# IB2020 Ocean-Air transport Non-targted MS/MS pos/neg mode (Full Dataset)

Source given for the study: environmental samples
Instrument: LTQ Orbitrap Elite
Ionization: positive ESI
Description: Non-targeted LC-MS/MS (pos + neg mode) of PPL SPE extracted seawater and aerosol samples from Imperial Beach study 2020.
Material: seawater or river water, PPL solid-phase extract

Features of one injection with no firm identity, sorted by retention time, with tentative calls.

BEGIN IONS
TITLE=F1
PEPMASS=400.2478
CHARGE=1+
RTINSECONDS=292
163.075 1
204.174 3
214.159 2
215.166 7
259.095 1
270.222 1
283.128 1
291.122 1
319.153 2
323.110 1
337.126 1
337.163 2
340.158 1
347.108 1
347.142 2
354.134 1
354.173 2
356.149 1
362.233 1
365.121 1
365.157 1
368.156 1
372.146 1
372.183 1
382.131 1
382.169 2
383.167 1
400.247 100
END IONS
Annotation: Best ion formula, uncertain: C24H34NO4+.

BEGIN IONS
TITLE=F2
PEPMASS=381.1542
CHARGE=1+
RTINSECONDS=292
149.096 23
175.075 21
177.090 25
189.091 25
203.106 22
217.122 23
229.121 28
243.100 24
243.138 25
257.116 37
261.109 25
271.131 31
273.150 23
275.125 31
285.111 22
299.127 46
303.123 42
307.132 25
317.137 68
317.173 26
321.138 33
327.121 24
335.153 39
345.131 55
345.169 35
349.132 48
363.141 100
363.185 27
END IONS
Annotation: Neutral losses: 2 H2O to 345.131, 3 H2O to 327.121, CH2O2 + H2O to 317.137. By mass alone: 149.096 C10H13O+.

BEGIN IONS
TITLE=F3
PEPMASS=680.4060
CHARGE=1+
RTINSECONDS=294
59.049 5 C3H7O+
87.043 4 C4H7O2+
89.059 34 C4H9O2+
117.054 100 C5H9O3+
133.085 32 C6H13O3+
161.080 13 C7H13O4+
177.111 6 C8H17O4+
184.072 4
END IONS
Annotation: Tentatively COC(=O)COCCOCCOCCOCCOCCOCCOCCOCCOCCOCCOCCOCCOCCO (C29H58O16, [M+NH4]+). Class: Carboxylic acids and derivatives.
Possible structures for C29H58O16 [M+NH4]+ (probability): COC(=O)COCCOCCOCCOCCOCCOCCOCCOCCOCCOCCOCCOCCOCCO, p=68%; O=C(O)CCOCCOCCOCCOCCOCCOCCOCCOCCOCCOCCOCCOCCOCCO, p=3%; none of these, p=29%

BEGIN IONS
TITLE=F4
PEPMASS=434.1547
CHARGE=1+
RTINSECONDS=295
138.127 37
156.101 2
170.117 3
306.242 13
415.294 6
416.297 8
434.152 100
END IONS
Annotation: By mass alone: 170.117 C9H16NO2+, 156.101 C8H14NO2+, 138.127 C9H16N+.

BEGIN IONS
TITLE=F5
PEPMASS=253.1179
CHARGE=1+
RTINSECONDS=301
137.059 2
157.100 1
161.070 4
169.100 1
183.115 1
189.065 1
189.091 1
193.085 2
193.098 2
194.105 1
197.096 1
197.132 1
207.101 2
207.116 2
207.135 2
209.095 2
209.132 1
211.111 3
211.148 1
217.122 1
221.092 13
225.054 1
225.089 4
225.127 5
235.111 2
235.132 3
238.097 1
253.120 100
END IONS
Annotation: Neutral losses: CH4O to 221.092. By mass alone: 169.100 C13H13+, 157.100 C12H13+, 137.059 C8H9O2+.

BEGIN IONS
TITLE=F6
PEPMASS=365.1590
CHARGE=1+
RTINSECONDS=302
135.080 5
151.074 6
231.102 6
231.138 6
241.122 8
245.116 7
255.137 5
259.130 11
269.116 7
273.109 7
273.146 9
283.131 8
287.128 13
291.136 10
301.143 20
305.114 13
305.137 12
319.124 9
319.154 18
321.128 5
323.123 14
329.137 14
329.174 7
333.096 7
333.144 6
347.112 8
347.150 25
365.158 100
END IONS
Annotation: Likely formula C19H24O7 ([M+H]+, ion C19H25O7+).

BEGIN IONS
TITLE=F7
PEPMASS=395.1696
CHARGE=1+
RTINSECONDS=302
175.074 7 C11H11O2+
201.090 7 C13H13O2+
215.106 7 C14H15O2+
229.122 7 C15H17O2+
245.116 7 C15H17O3+
257.114 8
271.131 9 C17H19O3+
285.148 7 C18H21O3+
289.142 9 C17H21O4+
299.125 10
303.122 8 C17H19O5+
313.142 11 C19H21O4+
317.138 13 C18H21O5+
331.153 18 C19H23O5+
333.128 7
333.168 9 C19H25O5+
335.151 7
349.125 10
349.168 9
351.138 9
359.145 15
363.108 7
363.150 9
363.229 11
377.118 8
377.160 29
377.244 13
395.167 100 C20H27O8+ (precursor)
END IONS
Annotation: Composition C20H27O8+; not identified further.

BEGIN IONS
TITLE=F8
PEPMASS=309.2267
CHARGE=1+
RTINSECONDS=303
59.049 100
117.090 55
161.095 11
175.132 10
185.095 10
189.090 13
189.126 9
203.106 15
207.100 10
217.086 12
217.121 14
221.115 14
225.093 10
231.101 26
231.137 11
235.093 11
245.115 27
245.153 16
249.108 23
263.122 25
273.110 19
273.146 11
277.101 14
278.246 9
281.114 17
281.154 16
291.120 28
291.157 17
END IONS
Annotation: Likely formula C15H32O6 ([M+H]+, ion C15H33O6+).
